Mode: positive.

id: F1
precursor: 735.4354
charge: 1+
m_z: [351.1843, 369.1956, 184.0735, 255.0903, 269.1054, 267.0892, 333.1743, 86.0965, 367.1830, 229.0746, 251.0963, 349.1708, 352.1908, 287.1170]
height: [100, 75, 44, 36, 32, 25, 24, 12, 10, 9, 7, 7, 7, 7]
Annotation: Fragments with one fitting formula: 86.0965 C5H12N+. Eluted at 5.6 min.

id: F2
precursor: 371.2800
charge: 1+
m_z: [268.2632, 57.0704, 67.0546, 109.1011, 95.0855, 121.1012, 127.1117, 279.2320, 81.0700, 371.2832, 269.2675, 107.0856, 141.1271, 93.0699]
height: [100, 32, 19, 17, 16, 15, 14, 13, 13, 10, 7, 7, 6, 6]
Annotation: Fragments with one fitting formula: 127.1117 C8H15O+, 121.1012 C9H13+, 109.1011 C8H13+, 107.0856 C8H11+, 95.0855 C7H11+, 93.0699 C7H9+, 81.0700 C6H9+, 67.0546 C5H7+, 57.0704 C4H9+. Candidate ion formulas, none certain: C22H35N4O+ 0.27. Eluted at 5.5 min.

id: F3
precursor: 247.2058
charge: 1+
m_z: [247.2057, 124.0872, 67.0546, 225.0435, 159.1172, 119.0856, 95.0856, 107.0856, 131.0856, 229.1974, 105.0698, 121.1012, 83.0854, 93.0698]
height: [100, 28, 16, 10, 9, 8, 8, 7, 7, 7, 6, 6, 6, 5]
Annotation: Tentative composition C17H27O+. (p = 0.76). Eluted at 5.9 min.
Fragment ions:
247.2057 C17H27O+ precursor
159.1172 C12H15+ (C5H12O lost)
131.0856 C10H11+
121.1012 C9H13+
119.0856 C9H11+
107.0856 C8H11+
105.0698 C8H9+
95.0856 C7H11+
93.0698 C7H9+
83.0854 C6H11+
67.0546 C5H7+

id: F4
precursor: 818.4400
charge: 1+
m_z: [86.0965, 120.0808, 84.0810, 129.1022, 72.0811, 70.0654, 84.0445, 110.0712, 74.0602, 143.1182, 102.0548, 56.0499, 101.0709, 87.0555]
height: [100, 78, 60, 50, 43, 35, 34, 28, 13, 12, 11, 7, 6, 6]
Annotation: Fragments with one fitting formula: 143.1182 C7H15N2O+, 129.1022 C6H13N2O+, 120.0808 C8H10N+, 110.0712 C5H8N3+, 102.0548 C4H8NO2+, 101.0709 C4H9N2O+, 87.0555 C3H7N2O+, 86.0965 C5H12N+, 84.0810 C5H10N+, 84.0445 C4H6NO+, 74.0602 C3H8NO+, 72.0811 C4H10N+, 70.0654 C4H8N+, 56.0499 C3H6N+. Eluted at 4.5 min.

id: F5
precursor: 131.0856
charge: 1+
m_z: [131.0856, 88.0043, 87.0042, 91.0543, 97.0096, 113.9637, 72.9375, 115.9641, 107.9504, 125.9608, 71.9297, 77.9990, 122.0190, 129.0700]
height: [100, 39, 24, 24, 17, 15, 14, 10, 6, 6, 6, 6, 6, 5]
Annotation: Tentative composition C10H11+. Eluted at 6.3 min.

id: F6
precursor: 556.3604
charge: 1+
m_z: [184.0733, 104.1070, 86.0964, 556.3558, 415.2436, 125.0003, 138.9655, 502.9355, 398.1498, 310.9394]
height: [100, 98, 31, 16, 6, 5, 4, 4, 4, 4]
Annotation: Tentatively the lipid LPC 18:0;O2 (C26H54NO9P, [M+H]+). (p = 0.78). Eluted at 4.8 min.
Fragment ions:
556.3558 C26H55NO9P+ precursor
184.0733 C5H15NO4P+
125.0003 C2H6O4P+
104.1070 C5H14NO+
86.0964 C5H12N+

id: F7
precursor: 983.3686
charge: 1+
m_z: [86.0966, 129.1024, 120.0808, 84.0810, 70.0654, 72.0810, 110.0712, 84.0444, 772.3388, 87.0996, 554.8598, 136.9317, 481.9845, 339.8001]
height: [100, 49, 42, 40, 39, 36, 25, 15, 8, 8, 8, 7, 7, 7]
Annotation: Fragments with one fitting formula: 129.1024 C6H13N2O+, 120.0808 C8H10N+, 110.0712 C5H8N3+, 86.0966 C5H12N+, 84.0810 C5H10N+, 84.0444 C4H6NO+, 72.0810 C4H10N+, 70.0654 C4H8N+. Eluted at 5.4 min.

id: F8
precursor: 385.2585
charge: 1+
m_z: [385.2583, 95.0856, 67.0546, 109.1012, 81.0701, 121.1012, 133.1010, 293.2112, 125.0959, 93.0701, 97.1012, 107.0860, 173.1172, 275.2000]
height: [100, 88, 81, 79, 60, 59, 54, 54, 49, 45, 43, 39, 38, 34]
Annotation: Tentatively the lipid MG 18:3;O2 (C21H36O6, [M+H]+). (p = 0.59). Eluted at 4.9 min.
Fragment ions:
385.2583 C21H37O6+ precursor
293.2112 C18H29O3+ (C3H8O3 lost)
275.2000 C18H27O2+
173.1172 C9H17O3+
133.1010 C10H13+
125.0959 C8H13O+
121.1012 C9H13+
109.1012 C8H13+
107.0860 C8H11+
97.1012 C7H13+
95.0856 C7H11+
93.0701 C7H9+
81.0701 C6H9+
67.0546 C5H7+

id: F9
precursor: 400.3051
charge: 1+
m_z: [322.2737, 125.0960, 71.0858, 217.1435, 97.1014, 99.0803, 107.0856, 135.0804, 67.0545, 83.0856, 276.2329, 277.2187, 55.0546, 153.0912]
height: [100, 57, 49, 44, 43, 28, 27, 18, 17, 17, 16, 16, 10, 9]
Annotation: Tentative composition C22H42NO5+. (p = 0.84). Eluted at 4.9 min.
Fragment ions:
322.2737 C20H36NO2+ (C2H6O3 lost)
217.1435 C11H21O4+
153.0912 C9H13O2+
135.0804 C9H11O+
125.0960 C8H13O+
107.0856 C8H11+
99.0803 C6H11O+
97.1014 C7H13+
83.0856 C6H11+
71.0858 C5H11+
67.0545 C5H7+
55.0546 C4H7+

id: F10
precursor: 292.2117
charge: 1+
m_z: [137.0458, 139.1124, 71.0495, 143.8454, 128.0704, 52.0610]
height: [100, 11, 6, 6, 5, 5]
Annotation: Fragments with one fitting formula: 137.0458 C5H5N4O+, 71.0495 C4H7O+. Eluted at 3.2 min.

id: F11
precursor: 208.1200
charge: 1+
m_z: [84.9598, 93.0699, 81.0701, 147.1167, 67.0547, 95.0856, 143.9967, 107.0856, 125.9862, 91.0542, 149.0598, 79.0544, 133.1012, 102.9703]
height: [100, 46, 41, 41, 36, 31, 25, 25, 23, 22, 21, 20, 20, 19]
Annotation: Fragments with one fitting formula: 133.1012 C10H13+. Eluted at 5.6 min.

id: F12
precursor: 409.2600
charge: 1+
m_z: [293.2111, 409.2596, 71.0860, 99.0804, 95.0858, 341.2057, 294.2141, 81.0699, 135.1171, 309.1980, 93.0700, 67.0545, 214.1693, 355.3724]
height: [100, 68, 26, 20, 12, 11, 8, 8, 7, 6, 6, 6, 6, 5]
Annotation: Candidate ion formulas, none certain: C24H33N4O2+ 0.65; C23H37O6+ 0.09. If right, neutral C24H32N4O2, [M+H]+. If C24H33N4O2+: main product ions: 135.1171 C10H15+, 99.0804 C6H11O+, 95.0858 C7H11+, 93.0700 C7H9+, 81.0699 C6H9+, 71.0860 C5H11+, 67.0545 C5H7+. Eluted at 6.3 min.

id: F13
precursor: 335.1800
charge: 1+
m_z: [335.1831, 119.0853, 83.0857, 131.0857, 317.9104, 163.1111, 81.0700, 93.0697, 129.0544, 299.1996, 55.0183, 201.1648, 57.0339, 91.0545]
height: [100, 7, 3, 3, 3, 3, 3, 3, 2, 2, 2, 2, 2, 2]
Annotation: Fragments with one fitting formula: 131.0857 C10H11+, 129.0544 C6H9O3+, 119.0853 C9H11+, 93.0697 C7H9+, 91.0545 C7H7+, 83.0857 C6H11+, 81.0700 C6H9+, 57.0339 C3H5O+, 55.0183 C3H3O+. Candidate ion formulas, none certain: C14H27N2O7+ 0.09. Eluted at 4.6 min.

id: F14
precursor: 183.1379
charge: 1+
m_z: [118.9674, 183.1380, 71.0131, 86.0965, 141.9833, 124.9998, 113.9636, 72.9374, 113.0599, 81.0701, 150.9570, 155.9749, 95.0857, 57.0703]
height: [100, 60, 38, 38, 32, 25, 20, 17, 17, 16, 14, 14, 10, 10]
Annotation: Fragments with one fitting formula: 113.0599 C6H9O2+, 95.0857 C7H11+, 81.0701 C6H9+, 71.0131 C3H3O2+, 57.0703 C4H9+. Eluted at 6.4 min.

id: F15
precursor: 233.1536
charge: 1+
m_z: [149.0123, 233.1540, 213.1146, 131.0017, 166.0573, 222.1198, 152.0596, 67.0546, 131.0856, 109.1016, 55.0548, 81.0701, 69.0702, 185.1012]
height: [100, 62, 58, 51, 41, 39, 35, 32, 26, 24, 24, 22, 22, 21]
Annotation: Tentative composition C15H21O2+. Much of the strong signal is not assigned to this ion. Eluted at 4.2 min.

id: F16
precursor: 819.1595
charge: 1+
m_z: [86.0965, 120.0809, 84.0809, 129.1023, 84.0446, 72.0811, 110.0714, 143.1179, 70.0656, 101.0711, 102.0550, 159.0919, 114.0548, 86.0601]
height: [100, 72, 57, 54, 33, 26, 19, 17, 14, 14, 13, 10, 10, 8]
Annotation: Fragments with one fitting formula: 159.0919 C10H11N2+, 143.1179 C7H15N2O+, 129.1023 C6H13N2O+, 120.0809 C8H10N+, 114.0548 C5H8NO2+, 110.0714 C5H8N3+, 102.0550 C4H8NO2+, 101.0711 C4H9N2O+, 86.0965 C5H12N+, 86.0601 C4H8NO+, 84.0809 C5H10N+, 84.0446 C4H6NO+, 72.0811 C4H10N+, 70.0656 C4H8N+. Eluted at 4.3 min.

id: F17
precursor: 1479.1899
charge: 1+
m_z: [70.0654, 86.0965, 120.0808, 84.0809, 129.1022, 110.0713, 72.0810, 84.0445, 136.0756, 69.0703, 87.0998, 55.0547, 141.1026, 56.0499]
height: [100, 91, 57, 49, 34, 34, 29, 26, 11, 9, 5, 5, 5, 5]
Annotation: Fragments with one fitting formula: 136.0756 C8H10NO+, 129.1022 C6H13N2O+, 120.0808 C8H10N+, 110.0713 C5H8N3+, 86.0965 C5H12N+, 84.0809 C5H10N+, 84.0445 C4H6NO+, 72.0810 C4H10N+, 70.0654 C4H8N+, 69.0703 C5H9+. Eluted at 4.6 min.

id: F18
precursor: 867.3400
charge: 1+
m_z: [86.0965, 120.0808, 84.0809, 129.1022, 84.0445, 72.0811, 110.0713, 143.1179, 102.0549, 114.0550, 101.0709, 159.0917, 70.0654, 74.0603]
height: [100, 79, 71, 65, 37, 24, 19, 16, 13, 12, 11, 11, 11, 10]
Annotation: Fragments with one fitting formula: 159.0917 C10H11N2+, 143.1179 C7H15N2O+, 129.1022 C6H13N2O+, 120.0808 C8H10N+, 114.0550 C5H8NO2+, 110.0713 C5H8N3+, 102.0549 C4H8NO2+, 101.0709 C4H9N2O+, 86.0965 C5H12N+, 84.0809 C5H10N+, 84.0445 C4H6NO+, 74.0603 C3H8NO+, 72.0811 C4H10N+, 70.0654 C4H8N+. Eluted at 4.2 min.

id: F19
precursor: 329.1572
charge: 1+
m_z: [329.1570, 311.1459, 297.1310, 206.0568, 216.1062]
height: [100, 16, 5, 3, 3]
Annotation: Tentative composition C14H26NaO7+. (p = 0.59). Eluted at 3.2 min.
Fragment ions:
329.1570 C14H26NaO7+ precursor
311.1459 C14H24NaO6+ (H2O lost)
297.1310 C13H22NaO6+ (CH4O lost)

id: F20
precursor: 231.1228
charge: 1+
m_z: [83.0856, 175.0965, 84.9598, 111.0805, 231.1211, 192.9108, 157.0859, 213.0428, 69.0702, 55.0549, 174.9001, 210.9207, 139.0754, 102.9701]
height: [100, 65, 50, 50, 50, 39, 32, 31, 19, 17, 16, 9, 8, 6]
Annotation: Ion C11H19O5+, likely [M+H]+ of C11H18O5; structure open. (p = 0.81). Eluted at 2.7 min.
Chance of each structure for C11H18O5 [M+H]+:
0.29 8-(oxiran-2-ylmethoxy)-8-oxooctanoic acid, O=C(O)CCCCCCC(=O)OCC1CO1
0.71 not listed
Fragment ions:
231.1211 C11H19O5+ precursor
175.0965 C8H15O4+ (C3H4O lost)
157.0859 C8H13O3+ (C3H6O2 lost)
139.0754 C8H11O2+ (C3H8O3 lost)
111.0805 C7H11O+
83.0856 C6H11+
69.0702 C5H9+
55.0549 C4H7+

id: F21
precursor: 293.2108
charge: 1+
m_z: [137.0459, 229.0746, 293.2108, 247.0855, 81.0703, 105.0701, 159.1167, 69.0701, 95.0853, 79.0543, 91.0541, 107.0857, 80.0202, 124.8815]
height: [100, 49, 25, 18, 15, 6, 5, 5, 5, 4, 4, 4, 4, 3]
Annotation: Fragments with one fitting formula: 159.1167 C12H15+, 105.0701 C8H9+, 95.0853 C7H11+, 81.0703 C6H9+, 69.0701 C5H9+. Eluted at 3.4 min.

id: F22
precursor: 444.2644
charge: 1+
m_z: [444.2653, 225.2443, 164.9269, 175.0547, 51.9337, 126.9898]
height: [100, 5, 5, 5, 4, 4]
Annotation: Tentative composition C28H34N3O2+. Eluted at 3.6 min.

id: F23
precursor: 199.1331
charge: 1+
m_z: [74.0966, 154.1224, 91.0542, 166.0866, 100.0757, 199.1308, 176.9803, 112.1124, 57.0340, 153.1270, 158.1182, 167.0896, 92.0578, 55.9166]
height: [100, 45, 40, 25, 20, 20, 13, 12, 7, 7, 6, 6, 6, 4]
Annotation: Fragments with one fitting formula: 158.1182 C8H16NO2+, 154.1224 C9H16NO+, 74.0966 C4H12N+, 57.0340 C3H5O+. Eluted at 3.3 min.

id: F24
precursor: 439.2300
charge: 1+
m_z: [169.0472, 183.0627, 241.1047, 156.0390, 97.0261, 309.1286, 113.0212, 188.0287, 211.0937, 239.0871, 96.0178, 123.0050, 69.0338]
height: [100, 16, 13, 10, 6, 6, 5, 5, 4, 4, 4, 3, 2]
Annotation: Tentative composition C21H36NaO8+. (p = 0.65). Eluted at 5.0 min.
Fragment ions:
241.1047 C10H18NaO5+
211.0937 C9H16NaO4+
183.0627 C7H12NaO4+
169.0472 C6H10NaO4+
113.0212 C3H6NaO3+
97.0261 C3H6NaO2+

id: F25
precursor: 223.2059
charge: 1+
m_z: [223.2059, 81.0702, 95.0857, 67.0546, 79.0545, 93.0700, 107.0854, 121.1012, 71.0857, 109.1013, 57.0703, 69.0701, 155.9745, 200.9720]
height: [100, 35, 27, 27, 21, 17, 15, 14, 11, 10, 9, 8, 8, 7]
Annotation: Ion C15H27O+, likely [M+H]+ of C15H26O; structure open. (p = 0.72). Eluted at 6.3 min.
Chance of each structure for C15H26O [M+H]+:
0.11 nerolidol, C=CC(C)(O)CCC=C(C)CCC=C(C)C
0.09 Bisabolol, CC(C)=CCCC(C)(O)C1CC=C(C)CC1
0.80 not listed
Fragment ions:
223.2059 C15H27O+ precursor
121.1012 C9H13+
109.1013 C8H13+
107.0854 C8H11+
95.0857 C7H11+
93.0700 C7H9+
81.0702 C6H9+
79.0545 C6H7+
71.0857 C5H11+
69.0701 C5H9+
67.0546 C5H7+
57.0703 C4H9+

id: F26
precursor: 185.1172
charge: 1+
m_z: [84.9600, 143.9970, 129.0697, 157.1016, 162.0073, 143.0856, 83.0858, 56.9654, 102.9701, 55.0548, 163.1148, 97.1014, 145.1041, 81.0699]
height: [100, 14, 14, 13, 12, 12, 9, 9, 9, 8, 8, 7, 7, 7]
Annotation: Tentative composition C10H17O3+. This spectrum alone may not be enough to confirm it. Much of the strong signal is not assigned to this ion. Eluted at 4.1 min.

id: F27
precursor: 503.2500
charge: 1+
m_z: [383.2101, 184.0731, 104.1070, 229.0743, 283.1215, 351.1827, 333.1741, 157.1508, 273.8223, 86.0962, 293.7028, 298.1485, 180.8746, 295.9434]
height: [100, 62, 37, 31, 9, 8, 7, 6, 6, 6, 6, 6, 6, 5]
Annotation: Fragments with one fitting formula: 104.1070 C5H14NO+, 86.0962 C5H12N+. Candidate ion formulas, none certain: C25H35N4O7+ 0.08. Eluted at 4.7 min.

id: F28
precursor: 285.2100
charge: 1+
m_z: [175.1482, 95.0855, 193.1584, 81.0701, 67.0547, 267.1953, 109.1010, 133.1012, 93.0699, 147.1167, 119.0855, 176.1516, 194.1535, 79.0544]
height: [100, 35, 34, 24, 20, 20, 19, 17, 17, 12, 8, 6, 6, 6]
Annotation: Fragments with one fitting formula: 109.1010 C8H13+, 95.0855 C7H11+, 93.0699 C7H9+, 81.0701 C6H9+, 79.0544 C6H7+, 67.0547 C5H7+. Eluted at 5.2 min.

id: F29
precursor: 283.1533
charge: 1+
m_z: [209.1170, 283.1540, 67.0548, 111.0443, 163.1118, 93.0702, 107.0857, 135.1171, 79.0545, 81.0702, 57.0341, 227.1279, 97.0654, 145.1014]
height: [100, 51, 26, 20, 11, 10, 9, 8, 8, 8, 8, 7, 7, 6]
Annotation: Tentative composition C15H23O5+. (p = 0.71). Eluted at 3.1 min.
Fragment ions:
283.1540 C15H23O5+ precursor
227.1279 C12H19O4+ (C3H4O lost)
209.1170 C12H17O3+ (C3H6O2 lost)
163.1118 C11H15O+
145.1014 C11H13+
135.1171 C10H15+
111.0443 C6H7O2+
107.0857 C8H11+
97.0654 C6H9O+
93.0702 C7H9+
81.0702 C6H9+
79.0545 C6H7+
67.0548 C5H7+
57.0341 C3H5O+

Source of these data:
Species: Mus musculus
Instrument: Q Exactive
Preparation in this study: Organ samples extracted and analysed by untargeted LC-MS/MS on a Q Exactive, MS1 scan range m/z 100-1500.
Sample metadata: sex: female
Title: ABX 3D Mouse Plates 22-28
Tags: 3DMouse
